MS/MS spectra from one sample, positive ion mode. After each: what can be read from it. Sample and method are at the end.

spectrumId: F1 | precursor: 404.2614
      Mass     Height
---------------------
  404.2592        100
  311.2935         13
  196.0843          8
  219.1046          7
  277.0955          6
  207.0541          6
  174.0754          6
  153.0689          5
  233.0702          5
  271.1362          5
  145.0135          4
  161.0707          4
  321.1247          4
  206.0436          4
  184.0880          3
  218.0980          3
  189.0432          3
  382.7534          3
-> By mass alone: 145.0135 C5H5O5+. RT 8.0 min.

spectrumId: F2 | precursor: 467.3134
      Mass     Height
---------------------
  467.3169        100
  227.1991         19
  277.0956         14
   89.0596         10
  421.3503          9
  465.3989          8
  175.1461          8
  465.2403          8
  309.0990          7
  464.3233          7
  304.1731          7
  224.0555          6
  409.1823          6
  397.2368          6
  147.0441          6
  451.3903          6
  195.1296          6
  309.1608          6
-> By mass alone: 89.0596 C4H9O2+. Often a marker: 89.0596 (polyethylene glycol unit); isomers are possible. RT 9.3 min.

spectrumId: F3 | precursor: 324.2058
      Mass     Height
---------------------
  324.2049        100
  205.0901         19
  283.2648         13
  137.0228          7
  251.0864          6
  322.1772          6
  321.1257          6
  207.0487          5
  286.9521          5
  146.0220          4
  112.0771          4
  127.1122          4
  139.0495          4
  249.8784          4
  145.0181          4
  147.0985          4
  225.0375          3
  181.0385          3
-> By mass alone: 127.1122 C8H15O+. RT 7.6 min.

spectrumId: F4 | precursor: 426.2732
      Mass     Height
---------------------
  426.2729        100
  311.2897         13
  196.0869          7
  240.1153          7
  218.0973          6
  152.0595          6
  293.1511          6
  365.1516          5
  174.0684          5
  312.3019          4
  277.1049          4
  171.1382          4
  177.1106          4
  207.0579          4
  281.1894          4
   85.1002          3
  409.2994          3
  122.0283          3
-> By mass alone: 171.1382 C10H19O2+, 85.1002 C6H13+. RT 8.0 min.

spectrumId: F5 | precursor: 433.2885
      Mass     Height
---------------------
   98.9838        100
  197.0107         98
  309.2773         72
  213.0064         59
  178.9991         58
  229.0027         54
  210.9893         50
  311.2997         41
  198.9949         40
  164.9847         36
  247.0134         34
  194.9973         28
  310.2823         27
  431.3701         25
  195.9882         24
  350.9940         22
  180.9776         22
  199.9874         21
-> No confident match or formula. RT 7.8 min.

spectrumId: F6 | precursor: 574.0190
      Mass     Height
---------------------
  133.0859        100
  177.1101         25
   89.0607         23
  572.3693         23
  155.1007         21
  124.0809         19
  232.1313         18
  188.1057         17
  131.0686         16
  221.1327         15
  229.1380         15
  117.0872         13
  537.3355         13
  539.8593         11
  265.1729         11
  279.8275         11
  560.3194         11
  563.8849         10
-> By mass alone: 133.0859 C6H13O3+. Often a marker: 133.0859 (polyethylene glycol unit); isomers are possible. RT 4.1 min.

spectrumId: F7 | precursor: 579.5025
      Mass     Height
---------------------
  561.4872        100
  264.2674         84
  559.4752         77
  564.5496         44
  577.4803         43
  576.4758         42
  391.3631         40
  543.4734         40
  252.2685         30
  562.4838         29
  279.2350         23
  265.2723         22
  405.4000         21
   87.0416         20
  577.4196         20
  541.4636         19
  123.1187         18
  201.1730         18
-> No annotation. RT 8.8 min.

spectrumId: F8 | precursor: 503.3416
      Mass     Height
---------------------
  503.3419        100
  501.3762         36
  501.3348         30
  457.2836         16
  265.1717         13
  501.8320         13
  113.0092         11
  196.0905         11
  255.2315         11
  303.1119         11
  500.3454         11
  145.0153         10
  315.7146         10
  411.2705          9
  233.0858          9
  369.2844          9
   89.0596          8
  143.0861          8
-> By mass alone: 143.0861 C11H11+, 89.0596 C4H9O2+. Often a marker: 89.0596 (polyethylene glycol unit); isomers are possible. RT 9.7 min.

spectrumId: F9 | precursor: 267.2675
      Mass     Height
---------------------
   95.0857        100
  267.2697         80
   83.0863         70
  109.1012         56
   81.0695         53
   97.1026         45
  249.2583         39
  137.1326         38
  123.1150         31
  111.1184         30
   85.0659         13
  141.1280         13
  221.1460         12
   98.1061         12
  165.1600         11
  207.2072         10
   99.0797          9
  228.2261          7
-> Ranked ion formulas (unconfirmed): C18H35O+, score 0.94. Under C18H35O+: fragment formulas: 249.2583 C18H33+, 141.1280 C9H17O+, 137.1326 C10H17+, 109.1012 C8H13+, 99.0797 C6H11O+, 95.0857 C7H11+, 83.0863 C6H11+, 81.0695 C6H9+. RT 7.4 min.

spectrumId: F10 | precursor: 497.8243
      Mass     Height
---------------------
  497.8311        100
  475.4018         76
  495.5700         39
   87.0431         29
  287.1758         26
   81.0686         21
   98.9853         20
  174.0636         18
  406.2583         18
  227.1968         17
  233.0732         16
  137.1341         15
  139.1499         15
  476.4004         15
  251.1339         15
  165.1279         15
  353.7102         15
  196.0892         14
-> By mass alone: 165.1279 C11H17O+, 87.0431 C4H7O2+. RT 8.8 min.

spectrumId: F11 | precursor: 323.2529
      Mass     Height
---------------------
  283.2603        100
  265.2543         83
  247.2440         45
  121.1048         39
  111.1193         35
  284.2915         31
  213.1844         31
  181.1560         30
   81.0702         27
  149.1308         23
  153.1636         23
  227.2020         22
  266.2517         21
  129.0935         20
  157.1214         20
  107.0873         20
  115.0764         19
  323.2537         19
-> By mass alone: 153.1636 C11H21+, 81.0702 C6H9+. RT 7.8 min.

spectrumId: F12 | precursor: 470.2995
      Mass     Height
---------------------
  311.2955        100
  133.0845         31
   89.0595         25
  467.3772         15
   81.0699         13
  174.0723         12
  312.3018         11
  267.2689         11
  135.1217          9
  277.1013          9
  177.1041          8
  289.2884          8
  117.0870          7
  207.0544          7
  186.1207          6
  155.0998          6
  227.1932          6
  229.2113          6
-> By mass alone: 89.0595 C4H9O2+, 81.0699 C6H9+. Often a marker: 89.0595 (polyethylene glycol unit); isomers are possible. RT 8.0 min.

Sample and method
Source: Homo sapiens
MS platform: maXis impact HD
Preparation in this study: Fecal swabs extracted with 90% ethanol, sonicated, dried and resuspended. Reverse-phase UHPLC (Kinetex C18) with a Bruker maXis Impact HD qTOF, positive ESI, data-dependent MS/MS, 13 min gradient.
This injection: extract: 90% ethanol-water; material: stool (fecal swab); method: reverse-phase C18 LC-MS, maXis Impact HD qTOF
Title: American Gut Phase 1 - Metabolomics
